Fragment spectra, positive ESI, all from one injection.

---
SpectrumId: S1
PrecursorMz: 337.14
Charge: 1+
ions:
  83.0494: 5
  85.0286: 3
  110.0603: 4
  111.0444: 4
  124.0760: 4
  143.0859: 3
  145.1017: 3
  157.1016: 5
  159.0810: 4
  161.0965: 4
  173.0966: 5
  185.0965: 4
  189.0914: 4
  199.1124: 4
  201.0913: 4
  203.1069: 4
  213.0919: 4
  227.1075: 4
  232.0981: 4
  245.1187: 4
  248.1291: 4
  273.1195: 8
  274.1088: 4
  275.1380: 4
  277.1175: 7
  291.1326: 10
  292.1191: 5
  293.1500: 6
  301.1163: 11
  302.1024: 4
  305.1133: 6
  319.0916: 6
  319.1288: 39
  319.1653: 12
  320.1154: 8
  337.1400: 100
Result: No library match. Formula: undetermined. Small ions: 157.1016 C12H13+, 145.1017 C11H13+, 143.0859 C11H11+, 124.0760 C7H10NO+, 111.0444 C6H7O2+, 110.0603 C6H8NO+, 85.0286 C4H5O2+, 83.0494 C5H7O+. Elutes at 2.7 min.

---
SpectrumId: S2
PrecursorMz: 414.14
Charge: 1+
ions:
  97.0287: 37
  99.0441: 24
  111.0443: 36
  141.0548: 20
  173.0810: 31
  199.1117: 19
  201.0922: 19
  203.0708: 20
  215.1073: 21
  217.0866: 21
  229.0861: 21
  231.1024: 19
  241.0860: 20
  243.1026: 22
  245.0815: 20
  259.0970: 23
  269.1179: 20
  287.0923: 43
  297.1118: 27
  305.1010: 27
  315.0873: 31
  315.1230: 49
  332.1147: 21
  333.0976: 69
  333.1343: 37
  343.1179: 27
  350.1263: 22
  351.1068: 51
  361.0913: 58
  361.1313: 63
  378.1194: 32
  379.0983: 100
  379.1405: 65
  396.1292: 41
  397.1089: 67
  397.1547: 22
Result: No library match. Formula: undetermined. Small ions: 173.0810 C8H13O4+, 141.0548 C7H9O3+, 111.0443 C6H7O2+, 99.0441 C5H7O2+, 97.0287 C5H5O2+. Elutes at 2.7 min.

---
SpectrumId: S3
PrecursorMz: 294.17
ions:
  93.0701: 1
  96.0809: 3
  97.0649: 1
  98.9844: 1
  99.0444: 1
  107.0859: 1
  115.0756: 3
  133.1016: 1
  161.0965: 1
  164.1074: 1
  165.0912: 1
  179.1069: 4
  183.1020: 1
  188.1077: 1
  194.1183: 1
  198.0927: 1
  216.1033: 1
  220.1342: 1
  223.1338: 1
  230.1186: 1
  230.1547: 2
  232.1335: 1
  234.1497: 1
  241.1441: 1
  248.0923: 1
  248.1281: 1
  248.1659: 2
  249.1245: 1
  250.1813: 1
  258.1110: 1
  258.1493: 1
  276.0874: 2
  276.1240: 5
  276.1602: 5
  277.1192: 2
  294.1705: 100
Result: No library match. Formula: undetermined. Small ions: 164.1074 C10H14NO+, 133.1016 C10H13+, 115.0756 C6H11O2+, 107.0859 C8H11+, 99.0444 C5H7O2+, 97.0649 C6H9O+, 96.0809 C6H10N+, 93.0701 C7H9+. Elutes at 2.7 min.

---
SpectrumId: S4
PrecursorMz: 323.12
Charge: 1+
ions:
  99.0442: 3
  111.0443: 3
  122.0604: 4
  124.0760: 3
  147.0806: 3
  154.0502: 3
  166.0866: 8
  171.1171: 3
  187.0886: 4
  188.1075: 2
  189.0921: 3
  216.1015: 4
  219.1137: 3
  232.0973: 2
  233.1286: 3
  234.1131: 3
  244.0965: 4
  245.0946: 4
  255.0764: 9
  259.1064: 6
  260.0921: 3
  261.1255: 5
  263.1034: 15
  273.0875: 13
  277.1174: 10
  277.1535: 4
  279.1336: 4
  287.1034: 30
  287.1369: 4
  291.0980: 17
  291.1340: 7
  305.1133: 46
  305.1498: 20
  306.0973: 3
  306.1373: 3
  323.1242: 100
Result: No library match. Formula: undetermined. Small ions: 171.1171 C13H15+, 166.0866 C9H12NO2+, 154.0502 C7H8NO3+, 124.0760 C7H10NO+, 122.0604 C7H8NO+, 111.0443 C6H7O2+, 99.0442 C5H7O2+. Elutes at 2.7 min.

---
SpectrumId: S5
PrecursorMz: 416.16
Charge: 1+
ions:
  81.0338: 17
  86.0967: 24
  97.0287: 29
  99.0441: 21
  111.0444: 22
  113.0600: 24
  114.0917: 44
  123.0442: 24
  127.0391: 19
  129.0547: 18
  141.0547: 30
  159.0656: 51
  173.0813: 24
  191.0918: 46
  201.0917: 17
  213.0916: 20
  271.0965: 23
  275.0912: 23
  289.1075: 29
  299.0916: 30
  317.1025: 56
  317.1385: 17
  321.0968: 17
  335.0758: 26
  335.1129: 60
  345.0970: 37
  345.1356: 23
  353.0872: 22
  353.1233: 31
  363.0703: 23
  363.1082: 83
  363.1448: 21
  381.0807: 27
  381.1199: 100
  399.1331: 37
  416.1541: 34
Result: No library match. Formula: undetermined. Small ions: 173.0813 C8H13O4+, 159.0656 C7H11O4+, 141.0547 C7H9O3+, 129.0547 C6H9O3+, 127.0391 C6H7O3+, 123.0442 C7H7O2+, 114.0917 C6H12NO+, 113.0600 C6H9O2+, 111.0444 C6H7O2+, 99.0441 C5H7O2+, 97.0287 C5H5O2+, 86.0967 C5H12N+, 81.0338 C5H5O+. Elutes at 2.6 min.

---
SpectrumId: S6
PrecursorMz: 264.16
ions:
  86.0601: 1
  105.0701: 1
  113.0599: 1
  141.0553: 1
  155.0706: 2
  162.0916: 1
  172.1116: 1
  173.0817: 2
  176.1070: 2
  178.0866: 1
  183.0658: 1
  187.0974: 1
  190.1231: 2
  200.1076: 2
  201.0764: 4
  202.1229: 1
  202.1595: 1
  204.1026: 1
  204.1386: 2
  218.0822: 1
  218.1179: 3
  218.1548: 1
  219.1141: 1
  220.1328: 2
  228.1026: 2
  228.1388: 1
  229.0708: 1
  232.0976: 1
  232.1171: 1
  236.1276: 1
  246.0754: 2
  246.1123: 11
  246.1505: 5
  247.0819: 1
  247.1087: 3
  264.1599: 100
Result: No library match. Formula: undetermined. Small ions: 155.0706 C8H11O3+, 141.0553 C7H9O3+, 113.0599 C6H9O2+, 105.0701 C8H9+, 86.0601 C4H8NO+. Elutes at 2.6 min.

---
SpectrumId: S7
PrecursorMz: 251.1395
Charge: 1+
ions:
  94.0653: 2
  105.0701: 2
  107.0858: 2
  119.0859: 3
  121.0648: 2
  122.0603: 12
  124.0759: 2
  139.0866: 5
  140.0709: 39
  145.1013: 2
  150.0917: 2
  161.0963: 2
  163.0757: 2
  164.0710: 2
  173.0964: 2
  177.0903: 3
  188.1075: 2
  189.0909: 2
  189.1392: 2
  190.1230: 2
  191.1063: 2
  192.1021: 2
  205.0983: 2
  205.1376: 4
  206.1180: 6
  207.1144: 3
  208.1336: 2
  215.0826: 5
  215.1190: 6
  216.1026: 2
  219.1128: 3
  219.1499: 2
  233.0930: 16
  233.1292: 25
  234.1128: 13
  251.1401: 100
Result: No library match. Formula: undetermined. Small ions: 140.0709 C7H10NO2+, 139.0866 C7H11N2O+, 122.0603 C7H8NO+, 119.0859 C9H11+, 94.0653 C6H8N+. Elutes at 2.8 min.

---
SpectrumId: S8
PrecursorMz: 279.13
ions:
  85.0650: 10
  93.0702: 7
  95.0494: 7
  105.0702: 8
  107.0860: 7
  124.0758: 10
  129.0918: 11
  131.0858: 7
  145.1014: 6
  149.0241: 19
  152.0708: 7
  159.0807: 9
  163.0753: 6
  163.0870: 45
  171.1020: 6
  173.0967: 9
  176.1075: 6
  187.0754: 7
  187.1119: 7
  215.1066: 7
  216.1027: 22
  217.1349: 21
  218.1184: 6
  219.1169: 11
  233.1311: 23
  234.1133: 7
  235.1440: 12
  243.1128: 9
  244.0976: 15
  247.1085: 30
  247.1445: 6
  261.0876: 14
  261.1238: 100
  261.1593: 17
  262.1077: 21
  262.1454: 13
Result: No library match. Formula: undetermined. Small ions: 171.1020 C9H15O3+, 152.0708 C8H10NO2+, 124.0758 C7H10NO+, 107.0860 C8H11+, 105.0702 C8H9+, 95.0494 C6H7O+, 93.0702 C7H9+, 85.0650 C5H9O+. Elutes at 2.7 min.

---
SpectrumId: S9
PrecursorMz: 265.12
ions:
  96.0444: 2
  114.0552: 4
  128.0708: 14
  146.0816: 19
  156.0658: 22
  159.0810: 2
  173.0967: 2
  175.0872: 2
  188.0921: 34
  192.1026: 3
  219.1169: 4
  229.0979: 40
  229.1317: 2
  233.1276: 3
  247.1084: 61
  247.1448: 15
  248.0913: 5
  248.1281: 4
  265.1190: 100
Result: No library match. Formula: undetermined. Small ions: 156.0658 C7H10NO3+, 146.0816 C6H12NO3+, 128.0708 C6H10NO2+, 114.0552 C5H8NO2+. Elutes at 2.8 min.

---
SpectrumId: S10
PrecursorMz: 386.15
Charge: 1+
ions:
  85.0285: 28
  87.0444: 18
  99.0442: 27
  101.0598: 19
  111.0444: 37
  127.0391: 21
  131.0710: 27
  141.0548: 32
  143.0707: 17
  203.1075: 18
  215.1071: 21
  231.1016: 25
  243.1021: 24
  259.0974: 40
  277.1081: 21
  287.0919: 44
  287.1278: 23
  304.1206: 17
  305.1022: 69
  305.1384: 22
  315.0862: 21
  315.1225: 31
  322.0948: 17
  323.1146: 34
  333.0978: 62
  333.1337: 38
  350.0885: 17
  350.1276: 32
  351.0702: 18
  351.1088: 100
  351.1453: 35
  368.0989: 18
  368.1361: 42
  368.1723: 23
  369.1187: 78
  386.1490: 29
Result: Probably not a sample metabolite as such: calcium adduct ion, CaC16H28NO7+. Elutes at 2.7 min.

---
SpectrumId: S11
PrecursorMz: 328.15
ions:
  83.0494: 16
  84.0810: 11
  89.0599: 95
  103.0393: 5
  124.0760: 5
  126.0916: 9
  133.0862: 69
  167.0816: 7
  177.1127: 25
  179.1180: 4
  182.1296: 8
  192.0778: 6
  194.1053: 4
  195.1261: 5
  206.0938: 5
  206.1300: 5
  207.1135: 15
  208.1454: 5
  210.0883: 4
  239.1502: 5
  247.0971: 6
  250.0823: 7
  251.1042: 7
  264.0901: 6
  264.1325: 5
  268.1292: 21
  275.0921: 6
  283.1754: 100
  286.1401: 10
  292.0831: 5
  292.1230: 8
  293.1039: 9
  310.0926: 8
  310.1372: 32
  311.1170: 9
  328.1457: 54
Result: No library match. Formula: undetermined. Small ions: 167.0816 C8H11N2O2+, 133.0862 C6H13O3+, 126.0916 C7H12NO+, 89.0599 C4H9O2+, 84.0810 C5H10N+, 83.0494 C5H7O+. Elutes at 2.8 min.

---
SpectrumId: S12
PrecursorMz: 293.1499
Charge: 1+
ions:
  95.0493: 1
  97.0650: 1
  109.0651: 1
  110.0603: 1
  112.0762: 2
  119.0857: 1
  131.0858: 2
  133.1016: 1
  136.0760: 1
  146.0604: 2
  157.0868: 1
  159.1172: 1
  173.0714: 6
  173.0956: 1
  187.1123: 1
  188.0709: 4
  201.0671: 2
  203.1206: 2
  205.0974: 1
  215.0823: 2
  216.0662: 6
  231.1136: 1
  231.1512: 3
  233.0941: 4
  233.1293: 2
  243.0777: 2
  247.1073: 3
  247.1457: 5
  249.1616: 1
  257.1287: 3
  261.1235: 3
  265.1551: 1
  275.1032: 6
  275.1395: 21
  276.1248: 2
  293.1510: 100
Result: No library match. Formula: undetermined. Small ions: 159.1172 C12H15+, 136.0760 C8H10NO+, 133.1016 C10H13+, 131.0858 C10H11+, 119.0857 C9H11+, 112.0762 C6H10NO+, 110.0603 C6H8NO+, 109.0651 C7H9O+, 97.0650 C6H9O+, 95.0493 C6H7O+. Elutes at 2.7 min.

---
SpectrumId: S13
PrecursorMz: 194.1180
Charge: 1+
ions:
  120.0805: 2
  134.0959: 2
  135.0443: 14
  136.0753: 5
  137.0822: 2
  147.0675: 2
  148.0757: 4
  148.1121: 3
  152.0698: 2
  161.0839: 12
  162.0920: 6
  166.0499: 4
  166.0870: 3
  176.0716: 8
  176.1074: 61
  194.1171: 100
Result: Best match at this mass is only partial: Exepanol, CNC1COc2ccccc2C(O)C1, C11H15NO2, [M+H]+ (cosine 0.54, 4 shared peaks). Formula: undetermined. Small ions: 166.0870 C9H12NO2+. Elutes at 2.7 min.

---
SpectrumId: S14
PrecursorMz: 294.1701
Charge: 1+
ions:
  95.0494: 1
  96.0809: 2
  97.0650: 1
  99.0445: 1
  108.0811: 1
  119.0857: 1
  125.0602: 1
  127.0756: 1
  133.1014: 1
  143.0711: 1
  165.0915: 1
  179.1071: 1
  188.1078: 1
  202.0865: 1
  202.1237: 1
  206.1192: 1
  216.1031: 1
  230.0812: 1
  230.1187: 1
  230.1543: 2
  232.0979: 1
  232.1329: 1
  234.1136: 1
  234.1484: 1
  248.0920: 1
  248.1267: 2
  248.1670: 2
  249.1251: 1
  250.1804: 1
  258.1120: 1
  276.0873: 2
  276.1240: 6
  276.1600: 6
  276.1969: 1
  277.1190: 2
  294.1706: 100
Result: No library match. Formula: undetermined. Small ions: 165.0915 C10H13O2+, 133.1014 C10H13+, 127.0756 C7H11O2+, 125.0602 C7H9O2+, 119.0857 C9H11+, 108.0811 C7H10N+, 99.0445 C5H7O2+, 97.0650 C6H9O+, 96.0809 C6H10N+, 95.0494 C6H7O+. Elutes at 2.8 min.

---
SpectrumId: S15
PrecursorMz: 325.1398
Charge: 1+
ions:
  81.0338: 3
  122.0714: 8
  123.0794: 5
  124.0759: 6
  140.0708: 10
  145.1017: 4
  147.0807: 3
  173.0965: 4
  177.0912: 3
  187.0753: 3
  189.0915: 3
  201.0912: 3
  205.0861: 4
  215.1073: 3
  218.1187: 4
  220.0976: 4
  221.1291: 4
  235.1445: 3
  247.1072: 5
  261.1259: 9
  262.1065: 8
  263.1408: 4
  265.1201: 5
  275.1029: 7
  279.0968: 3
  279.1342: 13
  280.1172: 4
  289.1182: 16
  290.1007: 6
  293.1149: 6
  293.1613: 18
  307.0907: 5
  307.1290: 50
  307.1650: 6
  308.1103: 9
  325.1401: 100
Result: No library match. Formula: undetermined. Small ions: 145.1017 C11H13+, 140.0708 C7H10NO2+, 124.0759 C7H10NO+, 122.0714 C6H8N3+, 81.0338 C5H5O+. Elutes at 2.5 min.

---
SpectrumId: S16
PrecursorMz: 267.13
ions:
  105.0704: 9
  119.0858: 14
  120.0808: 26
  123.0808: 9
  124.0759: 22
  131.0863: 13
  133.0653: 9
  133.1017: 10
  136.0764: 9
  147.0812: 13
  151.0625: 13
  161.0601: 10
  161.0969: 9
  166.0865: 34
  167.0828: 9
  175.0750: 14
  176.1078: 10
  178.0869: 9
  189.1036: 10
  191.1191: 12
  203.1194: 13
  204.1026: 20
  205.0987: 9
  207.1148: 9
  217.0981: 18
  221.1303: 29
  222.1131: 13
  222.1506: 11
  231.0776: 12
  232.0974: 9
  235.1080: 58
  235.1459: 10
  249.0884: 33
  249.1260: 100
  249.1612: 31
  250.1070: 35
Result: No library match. Formula: undetermined. Small ions: 136.0764 C8H10NO+, 124.0759 C7H10NO+, 123.0808 C8H11O+. Elutes at 2.6 min.

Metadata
Source given for the study: environmental samples
MS platform: Q Exactive
This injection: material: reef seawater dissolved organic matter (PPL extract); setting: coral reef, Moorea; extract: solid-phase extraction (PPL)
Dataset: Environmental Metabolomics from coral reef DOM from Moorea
